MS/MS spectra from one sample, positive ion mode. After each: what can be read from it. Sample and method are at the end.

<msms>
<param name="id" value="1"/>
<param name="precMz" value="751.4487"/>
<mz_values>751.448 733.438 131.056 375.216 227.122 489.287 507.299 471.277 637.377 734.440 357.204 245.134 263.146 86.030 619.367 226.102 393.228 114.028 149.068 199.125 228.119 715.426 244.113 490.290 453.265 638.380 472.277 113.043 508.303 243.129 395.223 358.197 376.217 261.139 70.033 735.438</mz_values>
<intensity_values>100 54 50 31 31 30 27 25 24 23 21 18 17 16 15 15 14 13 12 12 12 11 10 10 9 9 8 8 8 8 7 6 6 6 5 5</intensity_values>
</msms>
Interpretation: Losses from the precursor: H2O to 733.438, 2 H2O to 715.426. Formula: undetermined. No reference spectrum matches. Observed at 161 s.

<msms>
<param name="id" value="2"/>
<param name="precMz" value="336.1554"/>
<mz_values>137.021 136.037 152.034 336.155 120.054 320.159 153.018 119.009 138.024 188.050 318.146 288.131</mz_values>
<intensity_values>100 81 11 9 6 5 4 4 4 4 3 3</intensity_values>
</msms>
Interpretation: Ranked ion formulas (unconfirmed): C16H22N3O5+ (score 0.63, explains 72%). The first would be C16H21N3O5 as [M+H]+. If C16H22N3O5+: peaks explained: 153.018 C7H5O4+, 152.034 C7H6NO3+. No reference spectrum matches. Observed at 163 s.

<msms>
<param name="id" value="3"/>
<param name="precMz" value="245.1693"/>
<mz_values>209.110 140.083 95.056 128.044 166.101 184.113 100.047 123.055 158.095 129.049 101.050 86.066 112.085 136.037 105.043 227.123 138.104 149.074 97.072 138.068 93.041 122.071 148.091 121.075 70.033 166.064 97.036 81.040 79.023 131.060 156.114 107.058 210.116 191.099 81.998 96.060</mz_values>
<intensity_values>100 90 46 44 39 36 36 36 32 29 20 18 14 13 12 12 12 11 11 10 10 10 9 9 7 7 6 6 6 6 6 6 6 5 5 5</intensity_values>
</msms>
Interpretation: Formula: undetermined. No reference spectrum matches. Observed at 164 s.

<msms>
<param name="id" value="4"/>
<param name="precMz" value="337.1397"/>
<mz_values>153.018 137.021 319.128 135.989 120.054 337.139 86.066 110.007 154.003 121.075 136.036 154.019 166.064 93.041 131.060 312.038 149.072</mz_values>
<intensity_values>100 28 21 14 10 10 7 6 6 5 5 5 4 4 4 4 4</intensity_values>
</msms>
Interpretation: Losses from the precursor: H2O to 319.128. Ranked ion formulas (unconfirmed): C12H27NaO7P+ (score 0.23, explains 65%). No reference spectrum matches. Observed at 170 s.

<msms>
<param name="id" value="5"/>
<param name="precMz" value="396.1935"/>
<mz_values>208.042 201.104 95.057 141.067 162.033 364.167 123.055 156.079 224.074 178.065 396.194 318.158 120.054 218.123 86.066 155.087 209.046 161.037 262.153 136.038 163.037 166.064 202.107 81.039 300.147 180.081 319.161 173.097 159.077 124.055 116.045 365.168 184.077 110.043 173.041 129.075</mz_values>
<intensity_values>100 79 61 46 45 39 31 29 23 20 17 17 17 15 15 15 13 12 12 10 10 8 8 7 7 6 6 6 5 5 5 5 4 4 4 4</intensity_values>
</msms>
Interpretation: Losses from the precursor: CH4O to 364.167. Small ions: 159.077 C6H11N2O3+. Formula: undetermined. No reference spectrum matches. Observed at 175 s.

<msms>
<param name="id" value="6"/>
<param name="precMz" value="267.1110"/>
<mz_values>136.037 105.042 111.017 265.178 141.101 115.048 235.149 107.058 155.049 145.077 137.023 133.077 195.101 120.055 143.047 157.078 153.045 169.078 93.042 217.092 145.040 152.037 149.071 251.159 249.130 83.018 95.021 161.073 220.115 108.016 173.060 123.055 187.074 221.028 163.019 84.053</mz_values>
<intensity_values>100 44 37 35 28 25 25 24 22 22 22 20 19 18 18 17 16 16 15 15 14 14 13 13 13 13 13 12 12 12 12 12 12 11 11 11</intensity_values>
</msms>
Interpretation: Small ions: 123.055 C6H7N2O+. Formula: undetermined. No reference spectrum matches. Observed at 178 s.

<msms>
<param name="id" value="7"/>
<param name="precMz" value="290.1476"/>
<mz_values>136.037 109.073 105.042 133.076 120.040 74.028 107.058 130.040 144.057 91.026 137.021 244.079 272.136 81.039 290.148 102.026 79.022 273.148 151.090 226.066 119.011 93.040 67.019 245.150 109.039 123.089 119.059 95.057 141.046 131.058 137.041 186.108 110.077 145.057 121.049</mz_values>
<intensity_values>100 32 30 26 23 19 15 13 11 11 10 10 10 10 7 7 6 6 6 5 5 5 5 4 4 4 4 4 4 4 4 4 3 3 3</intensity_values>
<ann>"C5H7NNaO2+" "C4H10N2Na+" "C4H6N2Na+" "C8H9N2+" "" "" "C4H8N2Na+" "C7H4N3+" "C10H8O+•" "" "C5H6NaO3+" "" "C13H19N3NaO2+ (H2O lost)" "" "C13H21N3NaO3+ precursor" "" "" "" "" "" "" "" "" "" "C5H5N2O+" "C5H12N2Na+" "" "" "" "" "" "" "" "" ""</ann>
</msms>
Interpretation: Best ion formula, uncertain: C13H21N3NaO3+. (p = 0.57). Observed at 181 s.

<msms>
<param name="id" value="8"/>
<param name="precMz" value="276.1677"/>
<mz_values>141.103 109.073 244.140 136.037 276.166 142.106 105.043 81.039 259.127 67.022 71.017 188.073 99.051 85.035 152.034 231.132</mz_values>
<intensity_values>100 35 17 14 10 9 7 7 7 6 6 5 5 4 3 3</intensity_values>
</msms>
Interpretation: Losses from the precursor: CH4O to 244.140. Small ions: 141.103 C7H13N2O+. Formula: undetermined. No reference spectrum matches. Observed at 184 s.

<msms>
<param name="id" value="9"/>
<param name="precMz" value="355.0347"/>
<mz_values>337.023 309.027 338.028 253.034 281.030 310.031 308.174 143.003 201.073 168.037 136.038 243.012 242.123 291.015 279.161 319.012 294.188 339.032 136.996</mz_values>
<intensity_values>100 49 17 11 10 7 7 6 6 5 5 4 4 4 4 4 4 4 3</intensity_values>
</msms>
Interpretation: Losses from the precursor: H2O to 337.023. Ranked ion formulas (unconfirmed): C15H16ClN2O2S2+ (score 0.67, explains 71%). The first would be C15H15ClN2O2S2 as [M+H]+. If C15H16ClN2O2S2+: fragments: 337.023 C15H14ClN2OS2+, 309.027 C14H14ClN2S2+, 253.034 C12H13O2S2+, 201.073 C13H13S+, 143.003 C2H8ClN2OS+. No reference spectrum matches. Observed at 186 s.

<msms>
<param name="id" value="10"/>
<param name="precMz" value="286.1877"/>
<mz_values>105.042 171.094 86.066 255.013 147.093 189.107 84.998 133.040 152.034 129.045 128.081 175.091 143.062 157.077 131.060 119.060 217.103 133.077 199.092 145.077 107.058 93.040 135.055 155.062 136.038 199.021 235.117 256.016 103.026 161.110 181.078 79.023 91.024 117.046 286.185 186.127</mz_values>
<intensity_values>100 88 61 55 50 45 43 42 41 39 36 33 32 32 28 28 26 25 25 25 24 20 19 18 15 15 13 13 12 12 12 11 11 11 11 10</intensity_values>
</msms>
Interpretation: Small ions: 128.081 C5H10N3O+, 119.060 C7H7N2+. Formula: undetermined. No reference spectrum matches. Observed at 196 s.

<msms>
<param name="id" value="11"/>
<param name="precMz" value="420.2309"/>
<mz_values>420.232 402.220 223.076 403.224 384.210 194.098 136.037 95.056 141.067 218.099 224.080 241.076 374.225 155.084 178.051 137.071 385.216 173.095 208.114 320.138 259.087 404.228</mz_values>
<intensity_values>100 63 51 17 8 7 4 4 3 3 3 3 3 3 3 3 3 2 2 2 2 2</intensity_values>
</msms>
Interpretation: Losses from the precursor: H2O to 402.220, 2 H2O to 384.210. Formula: undetermined. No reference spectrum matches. Observed at 197 s.

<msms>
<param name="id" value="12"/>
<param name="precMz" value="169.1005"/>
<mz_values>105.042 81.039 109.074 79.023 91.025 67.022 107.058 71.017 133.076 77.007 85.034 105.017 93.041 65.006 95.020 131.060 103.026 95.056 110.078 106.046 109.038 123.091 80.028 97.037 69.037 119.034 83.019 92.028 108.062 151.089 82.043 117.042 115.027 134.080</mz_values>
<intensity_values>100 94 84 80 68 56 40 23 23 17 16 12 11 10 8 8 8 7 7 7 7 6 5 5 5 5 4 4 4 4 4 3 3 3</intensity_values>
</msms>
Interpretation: Formula: undetermined. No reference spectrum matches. Observed at 200 s.

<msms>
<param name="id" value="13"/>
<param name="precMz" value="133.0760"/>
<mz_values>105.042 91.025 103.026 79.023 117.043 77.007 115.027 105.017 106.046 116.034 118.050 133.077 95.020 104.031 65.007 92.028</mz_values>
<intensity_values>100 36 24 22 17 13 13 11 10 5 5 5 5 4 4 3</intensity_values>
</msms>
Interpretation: Best ion formula, uncertain: C8H9N2+. May be an in-source fragment. Some main peaks are unassigned, so the spectrum may be mixed. Observed at 200 s.

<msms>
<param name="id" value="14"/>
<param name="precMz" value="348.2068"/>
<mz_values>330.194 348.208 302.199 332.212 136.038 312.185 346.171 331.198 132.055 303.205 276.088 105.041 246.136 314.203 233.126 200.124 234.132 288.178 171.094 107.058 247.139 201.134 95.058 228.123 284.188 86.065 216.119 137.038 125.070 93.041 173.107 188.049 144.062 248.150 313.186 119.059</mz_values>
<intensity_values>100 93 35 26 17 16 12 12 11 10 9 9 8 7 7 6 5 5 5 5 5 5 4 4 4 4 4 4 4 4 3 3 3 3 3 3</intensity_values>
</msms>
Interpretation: Losses from the precursor: H2O to 330.194, 2 H2O to 312.185. Small ions: 132.055 C7H6N3+. Formula: undetermined. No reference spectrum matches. Observed at 201 s.

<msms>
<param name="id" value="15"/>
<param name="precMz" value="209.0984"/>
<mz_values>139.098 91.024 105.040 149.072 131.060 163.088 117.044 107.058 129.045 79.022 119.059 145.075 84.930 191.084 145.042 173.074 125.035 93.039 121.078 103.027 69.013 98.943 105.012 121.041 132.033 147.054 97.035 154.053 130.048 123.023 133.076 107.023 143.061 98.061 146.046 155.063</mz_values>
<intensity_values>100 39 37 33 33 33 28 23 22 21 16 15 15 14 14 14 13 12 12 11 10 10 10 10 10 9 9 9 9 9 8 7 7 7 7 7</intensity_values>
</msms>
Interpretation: Small ions: 133.076 C8H9N2+. Formula: undetermined. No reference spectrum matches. Observed at 205 s.

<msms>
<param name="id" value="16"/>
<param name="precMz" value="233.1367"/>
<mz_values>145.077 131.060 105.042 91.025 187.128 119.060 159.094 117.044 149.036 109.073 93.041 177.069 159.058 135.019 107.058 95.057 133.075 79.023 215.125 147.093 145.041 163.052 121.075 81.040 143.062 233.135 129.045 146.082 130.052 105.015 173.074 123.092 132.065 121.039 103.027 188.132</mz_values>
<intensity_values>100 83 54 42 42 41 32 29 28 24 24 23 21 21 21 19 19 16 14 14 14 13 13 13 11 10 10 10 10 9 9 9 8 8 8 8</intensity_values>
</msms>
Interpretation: Losses from the precursor: H2O to 215.125. Small ions: 123.092 C7H11N2+, 121.075 C7H9N2+. Formula: undetermined. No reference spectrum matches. Observed at 210 s.

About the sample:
Organism listed for the study: Several mushrooms species
Acquired on: impact HD
Sample: material: mushroom fruiting body tissue; extract: methanol; setting: wild collected, mushroom festival, rural
Title: Mount Pisgah Mushrooms 2019 Samples
Tags: Mushrooms, Mount Pisgah
